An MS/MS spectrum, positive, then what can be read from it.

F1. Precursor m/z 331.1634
tall [over 33%] | 113.059 [C6H9O2+]	229.133 [C14H17N2O+]
medium [8 to 33%] | 303.169 [C17H23N2O3+]	271.141	299.134	257.126 [C15H17N2O2+]	69.033 [C4H5O+]
short [up to 8%] | 111.043 [C6H7O2+]	143.070 [C7H11O3+]	211.111 [C15H15O+]	264.166	189.090 [C12H13O2+]	313.145	285.183	313.180	197.132	271.169	239.106
Result: Tentative composition C18H23N2O4+. (p = 0.70). tR 477 s.

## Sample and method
Listed for the study as a whole: environmental samples, Synechococcus
Mass spectrometer: Q Exactive Plus
Preparation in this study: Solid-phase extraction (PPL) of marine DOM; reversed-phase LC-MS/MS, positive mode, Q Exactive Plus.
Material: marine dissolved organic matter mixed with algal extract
Method: positive mode MS2, Q Exactive Plus
Data set: DOM Inter-Laboratory-LCMS-2021-Lab030
